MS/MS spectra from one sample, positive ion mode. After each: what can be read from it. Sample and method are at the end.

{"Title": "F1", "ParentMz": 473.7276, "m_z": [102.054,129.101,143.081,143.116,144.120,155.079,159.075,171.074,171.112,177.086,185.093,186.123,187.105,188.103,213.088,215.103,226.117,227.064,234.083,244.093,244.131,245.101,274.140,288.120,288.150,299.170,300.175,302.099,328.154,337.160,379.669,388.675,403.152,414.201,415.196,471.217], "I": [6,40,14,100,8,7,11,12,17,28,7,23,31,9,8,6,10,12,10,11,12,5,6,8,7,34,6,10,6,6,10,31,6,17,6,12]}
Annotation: Fragments with one fitting formula: 171.112 C8H15N2O2+, 159.075 C6H11N2O3+, 143.081 C6H11N2O2+, 129.101 C6H13N2O+, 102.054 C4H8NO2+. Retention 117 s.

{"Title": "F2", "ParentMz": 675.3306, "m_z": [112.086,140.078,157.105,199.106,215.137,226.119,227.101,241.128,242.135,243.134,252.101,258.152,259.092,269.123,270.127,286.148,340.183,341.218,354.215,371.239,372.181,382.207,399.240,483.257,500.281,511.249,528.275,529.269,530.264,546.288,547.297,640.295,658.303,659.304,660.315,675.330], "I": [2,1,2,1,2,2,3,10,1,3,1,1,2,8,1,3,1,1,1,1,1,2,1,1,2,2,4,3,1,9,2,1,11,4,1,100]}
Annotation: Ion C27H47N8O12+, likely [M+H]+ of C27H46N8O12; structure open. Estimated probability 0.88. Retention 127 s.
Peaks: 675.330 C27H47N8O12+ precursor | 658.303 C27H44N7O12+ (loss of NH3) | 547.297 C25H39N8O6+ | 530.264 C19H40N5O12+ | 529.269 C21H37N8O8+ | 382.207 C17H28N5O5+ | 372.181 C10H26N7O8+ | 354.215 C21H28N3O2+ | 341.218 C17H25N8+ | 286.148 C10H24NO8+ | 269.123 C11H17N4O4+ | 252.101 C16H14NO2+ | 241.128 C10H17N4O3+ | 227.101 C10H15N2O4+ | 226.119 C12H18O4+• | 215.137 C10H19N2O3+ | 199.106 C9H15N2O3+ | 112.086 C5H10N3+
Candidates for C27H46N8O12 [M+H]+, with the chance of each: CC(C)CC(NC(=O)C(CCC(=O)O)NC(=O)C(N)CCCN=C(N)N)C(=O)NC(CCC(=O)O)C(=O)NC(CCC(=O)O)C(=O)O: 0.16 | CCC(C)C(NC(=O)C(CCC(=O)O)NC(=O)C(N)CCCNC(=N)N)C(=O)NC(CCC(=O)O)C(=O)NC(CCC(=O)O)C(=O)O (in silico): 0.05 | none of these: 0.79

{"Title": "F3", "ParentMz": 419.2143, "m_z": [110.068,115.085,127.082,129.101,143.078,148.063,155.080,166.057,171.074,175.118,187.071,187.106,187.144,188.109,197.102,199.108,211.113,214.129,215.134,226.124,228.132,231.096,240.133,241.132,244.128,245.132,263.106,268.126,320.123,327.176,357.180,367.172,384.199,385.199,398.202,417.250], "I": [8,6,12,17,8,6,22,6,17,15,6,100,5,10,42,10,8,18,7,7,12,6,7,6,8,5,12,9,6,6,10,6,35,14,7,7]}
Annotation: Fragments with one fitting formula: 155.080 C7H11N2O2+, 129.101 C6H13N2O+. Retention 121 s.

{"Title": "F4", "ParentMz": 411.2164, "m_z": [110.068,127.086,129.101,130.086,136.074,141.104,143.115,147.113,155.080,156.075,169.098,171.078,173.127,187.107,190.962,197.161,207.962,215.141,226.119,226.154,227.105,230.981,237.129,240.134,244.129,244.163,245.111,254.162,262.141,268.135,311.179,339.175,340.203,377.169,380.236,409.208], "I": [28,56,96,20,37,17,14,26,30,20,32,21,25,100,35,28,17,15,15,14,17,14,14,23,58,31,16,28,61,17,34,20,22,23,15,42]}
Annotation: Fragments with one fitting formula: 156.075 C6H10N3O2+, 130.086 C6H12NO2+, 127.086 C6H11N2O+. Retention 122 s.

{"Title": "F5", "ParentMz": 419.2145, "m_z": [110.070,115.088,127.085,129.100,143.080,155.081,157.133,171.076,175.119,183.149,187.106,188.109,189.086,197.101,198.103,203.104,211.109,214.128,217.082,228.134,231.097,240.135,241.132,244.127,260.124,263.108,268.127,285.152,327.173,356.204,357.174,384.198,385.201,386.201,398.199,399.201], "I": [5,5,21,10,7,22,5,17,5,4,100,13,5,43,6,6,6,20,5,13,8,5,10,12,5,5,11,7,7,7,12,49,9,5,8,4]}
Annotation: Fragments with one fitting formula: 171.076 C7H11N2O3+, 155.081 C7H11N2O2+, 110.070 C5H8N3+. Retention 126 s.

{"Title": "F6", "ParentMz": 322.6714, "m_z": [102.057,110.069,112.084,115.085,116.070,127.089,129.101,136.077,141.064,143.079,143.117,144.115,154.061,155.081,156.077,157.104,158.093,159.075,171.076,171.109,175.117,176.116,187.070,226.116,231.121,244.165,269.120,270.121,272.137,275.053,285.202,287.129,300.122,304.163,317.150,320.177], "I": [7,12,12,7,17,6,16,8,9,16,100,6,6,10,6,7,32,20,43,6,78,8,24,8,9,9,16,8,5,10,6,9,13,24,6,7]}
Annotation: Fragments with one fitting formula: 116.070 C5H10NO2+. Retention 129 s.

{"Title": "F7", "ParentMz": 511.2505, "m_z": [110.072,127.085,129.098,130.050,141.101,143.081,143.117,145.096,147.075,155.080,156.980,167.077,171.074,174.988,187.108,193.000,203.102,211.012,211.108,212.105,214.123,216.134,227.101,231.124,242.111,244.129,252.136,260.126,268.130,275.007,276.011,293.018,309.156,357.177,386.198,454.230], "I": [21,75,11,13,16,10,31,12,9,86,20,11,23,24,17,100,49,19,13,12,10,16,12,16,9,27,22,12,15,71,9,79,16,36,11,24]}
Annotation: Ion C22H35N6O8+, likely [M+H]+ of C22H34N6O8; structure open. A better scan would help confirm this. Estimated probability 0.73. Retention 123 s.
Peaks: 309.156 C16H23NO5+• | 260.126 C15H18NO3+ | 252.136 C17H18NO+ | 242.111 C10H16N3O4+ | 231.124 C14H17NO2+• | 227.101 C10H15N2O4+ | 212.105 C14H14NO+ | 211.108 C13H13N3+• | 171.074 C5H9N5O2+• | 155.080 C7H11N2O2+ | 147.075 C5H11N2O3+ | 145.096 C6H13N2O2+ | 143.117 C7H15N2O+ | 143.081 C6H11N2O2+ | 141.101 C7H13N2O+ | 130.050 C5H8NO3+ | 127.085 C6H11N2O+
Candidates for C22H34N6O8 [M+H]+, with the chance of each: CC(NC(=O)C1CCCN1C(=O)CNC(=O)C1CC(O)CN1C(=O)C1CCCN1C(=O)CN)C(=O)O: 0.45 | none of these: 0.55

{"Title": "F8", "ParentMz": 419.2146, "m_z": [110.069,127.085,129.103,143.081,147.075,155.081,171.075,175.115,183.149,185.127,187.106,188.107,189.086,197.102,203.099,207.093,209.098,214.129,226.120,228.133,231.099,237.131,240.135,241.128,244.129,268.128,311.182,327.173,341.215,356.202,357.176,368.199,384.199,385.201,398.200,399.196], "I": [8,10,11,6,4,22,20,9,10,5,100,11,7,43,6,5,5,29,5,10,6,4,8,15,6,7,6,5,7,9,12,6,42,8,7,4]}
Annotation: Fragments with one fitting formula: 171.075 C7H11N2O3+, 155.081 C7H11N2O2+, 143.081 C6H11N2O2+. Retention 127 s.

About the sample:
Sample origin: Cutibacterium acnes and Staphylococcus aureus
Instrument: maXis
Treatment: coculture
Medium: BHI liquid medium
Material: culture supernatant XAD16 extract
Strain: KPA171202 and JE2
Method: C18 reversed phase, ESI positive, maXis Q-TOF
Setting: anaerobic culture
Title: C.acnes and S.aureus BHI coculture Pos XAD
